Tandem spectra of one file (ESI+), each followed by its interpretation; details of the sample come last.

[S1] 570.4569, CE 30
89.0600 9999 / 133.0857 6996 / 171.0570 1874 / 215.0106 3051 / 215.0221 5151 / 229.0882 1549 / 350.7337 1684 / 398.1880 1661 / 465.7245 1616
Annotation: Formula: undetermined. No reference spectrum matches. Observed at 186 s.

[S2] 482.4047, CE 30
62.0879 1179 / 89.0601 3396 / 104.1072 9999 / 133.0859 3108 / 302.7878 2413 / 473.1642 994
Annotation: Formula: undetermined. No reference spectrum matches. Observed at 188 s.

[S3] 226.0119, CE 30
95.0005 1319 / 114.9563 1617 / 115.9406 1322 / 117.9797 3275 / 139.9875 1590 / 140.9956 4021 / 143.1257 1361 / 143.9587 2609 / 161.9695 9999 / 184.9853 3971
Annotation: Reads as inorganic or metal-containing ion. (p = 0.80) The spectrum may be mixed. Observed at 182 s.

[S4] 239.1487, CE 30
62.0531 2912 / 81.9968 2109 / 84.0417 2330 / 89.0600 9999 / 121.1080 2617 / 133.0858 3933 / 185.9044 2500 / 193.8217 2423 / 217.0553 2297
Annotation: Tentatively pentaethylene glycol, OCCOCCOCCOCCOCCO (C10H22O6, [M+H]+). Observed at 185 s.

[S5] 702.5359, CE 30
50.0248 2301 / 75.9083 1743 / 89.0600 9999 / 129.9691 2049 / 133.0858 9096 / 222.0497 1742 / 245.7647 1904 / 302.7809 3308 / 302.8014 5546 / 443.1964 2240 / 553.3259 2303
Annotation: Formula: undetermined. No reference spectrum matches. Observed at 182 s.

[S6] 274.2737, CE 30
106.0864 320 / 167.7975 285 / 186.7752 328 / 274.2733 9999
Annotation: Tentative composition C16H36NO2+. This scan alone may not settle the call. Observed at 187 s.

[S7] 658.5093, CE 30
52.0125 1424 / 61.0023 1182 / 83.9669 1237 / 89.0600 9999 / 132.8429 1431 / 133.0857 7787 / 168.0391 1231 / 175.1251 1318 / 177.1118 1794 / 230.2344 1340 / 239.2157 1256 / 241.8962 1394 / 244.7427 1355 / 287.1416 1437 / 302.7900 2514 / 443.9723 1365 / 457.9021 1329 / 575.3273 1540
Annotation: Tentative composition C33H72NO11+. This spectrum alone may not be enough to confirm it. Observed at 187 s.

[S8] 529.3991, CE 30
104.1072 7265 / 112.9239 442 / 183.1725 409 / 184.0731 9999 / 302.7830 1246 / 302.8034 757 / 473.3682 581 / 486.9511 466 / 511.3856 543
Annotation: Formula candidates: C32H53N2O4+ (score 0.86, explains 52%). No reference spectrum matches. Observed at 183 s.

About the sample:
Acquired on: Thermo Q Exactive HF-X Orbitrap
Study design: Hep3B liver cells expressing wild type or I148M mutant PNPLA3 were grown with or without oleic acid to study effects on the cellular lipidome. The design crosses genotype with oleic acid supplementation, with three biological replicates and technical injections each.
Run details: run type: pooled QC; method: data-dependent MS2, positive mode; chromatography: Reversed phase; Thermo Accucore C30 (150 x 2.1mm,2.6um); material: Hep3B Cells
Dataset: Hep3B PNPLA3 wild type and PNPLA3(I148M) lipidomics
